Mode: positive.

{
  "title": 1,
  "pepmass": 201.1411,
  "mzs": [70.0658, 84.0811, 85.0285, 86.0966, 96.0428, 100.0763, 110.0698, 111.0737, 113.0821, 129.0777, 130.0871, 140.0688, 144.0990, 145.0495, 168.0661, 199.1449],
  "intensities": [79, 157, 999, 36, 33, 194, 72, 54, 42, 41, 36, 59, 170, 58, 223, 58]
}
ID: Small ions: 84.0811 C5H10N+, 70.0658 C4H8N+. Observed at 0.4 min.

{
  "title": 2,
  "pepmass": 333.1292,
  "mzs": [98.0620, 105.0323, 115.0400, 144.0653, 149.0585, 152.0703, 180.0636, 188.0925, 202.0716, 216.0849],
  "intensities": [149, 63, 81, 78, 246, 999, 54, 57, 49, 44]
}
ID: Small ions: 144.0653 C6H10NO3+. Ranked ion formulas (unconfirmed): C13H21N2O8+ 0.39. Observed at 1.2 min.

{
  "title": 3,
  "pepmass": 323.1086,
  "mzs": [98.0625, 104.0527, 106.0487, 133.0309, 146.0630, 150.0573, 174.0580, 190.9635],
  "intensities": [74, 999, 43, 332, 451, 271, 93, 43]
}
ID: [M+H]+ of C12H22N2O4S2; probably CSCCC(NC(=O)C(CCSC)NC(C)=O)C(=O)O or a near isomer. Observed at 3.4 min.
Possible structures for C12H22N2O4S2 [M+H]+ (probability): CSCCC(NC(=O)C(CCSC)NC(C)=O)C(=O)O, p=0.75; something else, p=0.25
Assigned peaks: m/z 174.0580 C7H12NO2S+ (loss of C5H11NO2S); m/z 150.0573 C5H12NO2S+ (loss of C7H11NO2S); m/z 146.0630 C6H12NOS+ (loss of C6H11NO3S); m/z 133.0309 C5H9O2S+ (loss of C7H14N2O2S); m/z 106.0487 C3H8NO3+; m/z 104.0527 C4H10NS+

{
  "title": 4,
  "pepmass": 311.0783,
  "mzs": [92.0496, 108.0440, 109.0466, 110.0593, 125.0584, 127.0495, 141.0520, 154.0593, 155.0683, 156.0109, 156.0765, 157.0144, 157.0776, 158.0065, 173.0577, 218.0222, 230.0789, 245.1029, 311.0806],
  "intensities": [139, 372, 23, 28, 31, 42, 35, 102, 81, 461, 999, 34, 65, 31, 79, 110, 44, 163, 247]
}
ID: [M+H]+ of C12H14N4O4S, probably Sulfadimethoxine, COc1cc(NS(=O)(=O)c2ccc(N)cc2)nc(OC)n1. Class: Benzene and substituted derivatives. Observed at 4.4 min.
Possible structures for C12H14N4O4S [M+H]+ (probability): Sulfadimethoxine, COc1cc(NS(=O)(=O)c2ccc(N)cc2)nc(OC)n1, p=0.79; sulphamoprine, COc1cc(OC)nc(NS(=O)(=O)c2ccc(N)cc2)n1, p=0.09; Sulfadoxine, COc1ncnc(NS(=O)(=O)c2ccc(N)cc2)c1OC, p=0.05; something else, p=0.07
Assigned peaks: m/z 311.0806 C12H15N4O4S+ (precursor); m/z 245.1029 C12H13N4O2+ (loss of H2O2S); m/z 218.0222 C6H8N3O4S+ (*S(=O)(=O)Nc1cc(OC)nc(OC)n1); m/z 156.0765 C6H10N3O2+ (*Nc1cc(OC)nc(OC)n1); m/z 156.0109 C6H6NO2S+ (*S(=O)(=O)c1ccc(N)cc1); m/z 127.0495 C5H7N2O2+ (loss of C7H8N2O2S); m/z 108.0440 C6H6NO+; m/z 92.0496 C6H6N+ (*c1ccc(N)cc1)

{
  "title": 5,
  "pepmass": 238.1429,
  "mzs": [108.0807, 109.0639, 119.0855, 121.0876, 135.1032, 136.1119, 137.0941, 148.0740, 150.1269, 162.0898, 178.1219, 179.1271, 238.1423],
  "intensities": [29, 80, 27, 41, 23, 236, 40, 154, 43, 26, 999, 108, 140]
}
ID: Ion C13H20NO3+, likely [M+H]+ of C13H19NO3; structure open. Observed at 5.4 min.
Assigned peaks: m/z 238.1423 C13H20NO3+ (precursor); m/z 178.1219 C11H16NO+ (loss of C2H4O2); m/z 150.1269 C10H16N+ (loss of C3H4O3); m/z 136.1119 C9H14N+ (loss of C4H6O3); m/z 109.0639 C7H9O+ (loss of C6H11NO2)

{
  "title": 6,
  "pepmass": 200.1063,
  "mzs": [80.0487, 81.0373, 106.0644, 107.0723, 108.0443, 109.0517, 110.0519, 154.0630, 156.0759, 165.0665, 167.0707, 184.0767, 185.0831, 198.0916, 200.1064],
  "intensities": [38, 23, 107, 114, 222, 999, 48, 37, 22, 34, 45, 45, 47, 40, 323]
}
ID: [M+H]+ of C13H13NO; a weak lead is 3-(4-methylanilino)phenol, Cc1ccc(Nc2cccc(O)c2)cc1 or something close to it. Observed at 5.6 min.
Assigned peaks: m/z 200.1064 C13H14NO+ (precursor); m/z 108.0443 C6H6NO+ (loss of C7H8); m/z 106.0644 C7H8N+ (loss of C6H6O)

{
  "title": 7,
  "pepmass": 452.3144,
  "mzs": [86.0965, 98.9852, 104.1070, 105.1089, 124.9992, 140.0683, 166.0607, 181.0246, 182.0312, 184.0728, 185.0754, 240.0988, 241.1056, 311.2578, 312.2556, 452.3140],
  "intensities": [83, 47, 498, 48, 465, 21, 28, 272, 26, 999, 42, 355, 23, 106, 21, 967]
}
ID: A weak lead: LPC O-14:1, C22H46NO6P, [M+H]+. Observed at 6.5 min.
Assigned peaks: m/z 452.3140 C22H47NO6P+ (precursor); m/z 311.2578 C19H35O3+ (loss of C3H12NO3P); m/z 240.0988 C8H19NO5P+; m/z 181.0246 C5H10O5P+; m/z 124.9992 C2H6O4P+; m/z 104.1070 C5H14NO+; m/z 98.9852 H4O4P+; m/z 86.0965 C5H12N+

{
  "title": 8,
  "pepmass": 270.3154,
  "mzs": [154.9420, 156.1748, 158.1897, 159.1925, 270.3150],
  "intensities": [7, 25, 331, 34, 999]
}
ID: [M]+ of C18H40N, probably Dimethyldioctylammonium, CCCCCCCC[N+](C)(C)CCCCCCCC. Observed at 6.7 min.
Possible structures for C18H40N [M]+ (probability): Dimethyldioctylammonium, CCCCCCCC[N+](C)(C)CCCCCCCC, p=0.83; something else, p=0.17
Assigned peaks: m/z 270.3150 C18H40N+ (precursor); m/z 158.1897 C10H24N+ (loss of C8H16); m/z 156.1748 C10H22N+ (loss of C8H18)

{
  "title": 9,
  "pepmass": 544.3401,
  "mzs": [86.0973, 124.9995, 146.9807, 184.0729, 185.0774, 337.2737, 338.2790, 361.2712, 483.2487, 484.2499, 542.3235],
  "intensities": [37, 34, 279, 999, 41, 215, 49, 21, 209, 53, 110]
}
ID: Likely the lipid LPC 20:4 (C28H50NO7P, [M+H]+). Observed at 6.7 min.
Assigned peaks: m/z 337.2737 C21H37O3+

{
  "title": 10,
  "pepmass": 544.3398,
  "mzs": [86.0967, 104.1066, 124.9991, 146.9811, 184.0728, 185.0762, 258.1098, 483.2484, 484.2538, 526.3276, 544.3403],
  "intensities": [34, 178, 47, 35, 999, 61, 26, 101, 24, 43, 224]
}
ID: Likely the lipid LPC 20:4 (C28H50NO7P, [M+H]+). Observed at 6.8 min.
Assigned peaks: m/z 544.3403 C28H51NO7P+ (precursor); m/z 526.3276 C28H49NO6P+ (loss of H2O); m/z 124.9991 C2H6O4P+; m/z 104.1066 C5H14NO+

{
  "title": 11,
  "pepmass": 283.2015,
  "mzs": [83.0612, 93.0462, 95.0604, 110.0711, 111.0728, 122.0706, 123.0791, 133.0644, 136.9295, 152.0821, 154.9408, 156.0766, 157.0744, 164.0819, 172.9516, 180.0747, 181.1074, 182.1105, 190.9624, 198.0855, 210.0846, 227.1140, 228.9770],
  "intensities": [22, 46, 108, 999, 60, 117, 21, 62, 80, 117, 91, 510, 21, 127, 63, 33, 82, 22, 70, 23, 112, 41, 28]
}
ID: Small ions: 95.0604 C5H7N2+. Ranked ion formulas (unconfirmed): C15H27N2O3+ 0.33. Observed at 6.9 min.

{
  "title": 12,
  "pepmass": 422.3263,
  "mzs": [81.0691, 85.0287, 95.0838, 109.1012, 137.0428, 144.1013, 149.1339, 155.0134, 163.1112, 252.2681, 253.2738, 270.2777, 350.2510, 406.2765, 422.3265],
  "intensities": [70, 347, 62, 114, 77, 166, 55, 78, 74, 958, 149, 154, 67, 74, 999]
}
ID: Best ion formula, uncertain: C25H44NO4+. Observed at 6.9 min.
Assigned peaks: m/z 422.3265 C25H44NO4+ (precursor); m/z 270.2777 C17H36NO+ (loss of C8H8O3); m/z 252.2681 C17H34N+ (loss of C8H10O4); m/z 163.1112 C11H15O+; m/z 144.1013 C7H14NO2+; m/z 109.1012 C8H13+; m/z 85.0287 C4H5O2+; m/z 81.0691 C6H9+

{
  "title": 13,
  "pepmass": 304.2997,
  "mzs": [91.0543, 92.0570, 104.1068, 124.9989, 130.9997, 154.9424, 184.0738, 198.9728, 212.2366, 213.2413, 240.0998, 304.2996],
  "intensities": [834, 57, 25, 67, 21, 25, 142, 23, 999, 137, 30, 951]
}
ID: [M]+ of C21H38N; probably Benzododecinium, CCCCCCCCCCCC[N+](C)(C)Cc1ccccc1 or a near isomer. Class: Benzene and substituted derivatives. A better scan would help confirm this. Observed at 6.9 min.
Possible structures for C21H38N [M]+ (probability): Benzododecinium, CCCCCCCCCCCC[N+](C)(C)Cc1ccccc1, p=0.90; something else, p=0.10
Assigned peaks: m/z 304.2996 C21H38N+ (precursor); m/z 212.2366 C14H30N+ (loss of C7H8); m/z 91.0543 C7H7+

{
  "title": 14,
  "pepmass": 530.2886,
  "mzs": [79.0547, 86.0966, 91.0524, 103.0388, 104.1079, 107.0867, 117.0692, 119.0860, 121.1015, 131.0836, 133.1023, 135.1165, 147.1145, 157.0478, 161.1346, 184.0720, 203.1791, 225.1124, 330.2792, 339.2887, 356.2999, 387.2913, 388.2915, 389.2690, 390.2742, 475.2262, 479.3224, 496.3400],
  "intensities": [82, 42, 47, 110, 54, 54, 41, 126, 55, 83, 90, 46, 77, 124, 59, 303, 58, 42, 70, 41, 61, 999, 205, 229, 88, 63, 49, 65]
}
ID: Best ion formula, uncertain: C26H45NO8P+. Class: Glycerophospholipids. Observed at 7.0 min.
Assigned peaks: m/z 389.2690 C24H37O4+ (loss of C2H8NO4P); m/z 387.2913 C25H39O3+ (loss of CH6NO5P); m/z 339.2887 C21H39O3+ (loss of C5H6NO5P); m/z 330.2792 C22H36NO+; m/z 225.1124 C12H17O4+; m/z 203.1791 C15H23+; m/z 135.1165 C10H15+; m/z 121.1015 C9H13+; m/z 119.0860 C9H11+; m/z 117.0692 C9H9+; m/z 104.1079 C5H14NO+; m/z 103.0388 C4H7O3+; m/z 86.0966 C5H12N+; m/z 79.0547 C6H7+

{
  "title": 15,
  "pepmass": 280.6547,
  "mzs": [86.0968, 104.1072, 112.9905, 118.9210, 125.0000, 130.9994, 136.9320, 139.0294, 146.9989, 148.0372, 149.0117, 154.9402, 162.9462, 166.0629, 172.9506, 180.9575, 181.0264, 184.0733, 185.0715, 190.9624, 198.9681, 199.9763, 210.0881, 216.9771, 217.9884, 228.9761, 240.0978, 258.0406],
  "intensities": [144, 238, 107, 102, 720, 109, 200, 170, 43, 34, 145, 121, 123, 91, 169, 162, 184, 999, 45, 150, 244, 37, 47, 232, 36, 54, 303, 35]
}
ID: Reads as inorganic or metal-containing ion. A better scan would help confirm this. Observed at 7.1 min.

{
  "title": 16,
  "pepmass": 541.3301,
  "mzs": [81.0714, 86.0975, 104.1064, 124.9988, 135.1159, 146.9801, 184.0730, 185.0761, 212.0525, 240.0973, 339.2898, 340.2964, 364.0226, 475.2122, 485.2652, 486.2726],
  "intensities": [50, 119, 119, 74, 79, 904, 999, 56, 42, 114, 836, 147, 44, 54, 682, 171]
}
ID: Losses from the precursor: C4H8 to 485.2652. Small ions: 104.1064 C5H14NO+, 86.0975 C5H12N+. Ranked ion formulas (unconfirmed): C28H49N2O6S+ 0.11. Observed at 7.1 min.

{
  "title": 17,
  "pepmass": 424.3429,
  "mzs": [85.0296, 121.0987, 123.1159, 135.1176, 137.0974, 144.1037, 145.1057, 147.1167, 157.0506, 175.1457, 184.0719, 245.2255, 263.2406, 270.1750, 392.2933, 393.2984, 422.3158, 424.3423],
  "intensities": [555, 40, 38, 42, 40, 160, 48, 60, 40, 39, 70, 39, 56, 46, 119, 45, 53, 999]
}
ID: Ion formula C25H46NO4+; adduct and structure open. A better scan would help confirm this. Observed at 7.2 min.

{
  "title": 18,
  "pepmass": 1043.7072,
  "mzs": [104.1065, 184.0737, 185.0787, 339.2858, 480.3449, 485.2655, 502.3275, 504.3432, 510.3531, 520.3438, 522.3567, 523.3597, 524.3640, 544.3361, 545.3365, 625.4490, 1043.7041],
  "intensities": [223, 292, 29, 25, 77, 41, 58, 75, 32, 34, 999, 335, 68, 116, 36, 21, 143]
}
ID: Ion formula C52H105N2O14P2+; adduct and structure open. Much of the strong signal is not assigned to this ion. Observed at 7.2 min.

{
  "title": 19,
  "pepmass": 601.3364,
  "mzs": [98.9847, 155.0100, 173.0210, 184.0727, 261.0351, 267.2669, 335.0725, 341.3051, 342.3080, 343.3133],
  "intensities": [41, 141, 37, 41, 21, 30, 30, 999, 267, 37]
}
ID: Likely the lipid LPI 18:0 (C27H53O12P, [M+H]+). Observed at 7.5 min.
Assigned peaks: m/z 341.3051 C21H41O3+; m/z 155.0100 C3H8O5P+; m/z 98.9847 H4O4P+

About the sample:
Source given for the study: food metagenome
Acquired on: maXis
This injection: material: food; method: C18 reverse phase, positive ESI, maXis Impact HD; extract: ethanol-water
Study: GFOP - Food - Plate1-26;28
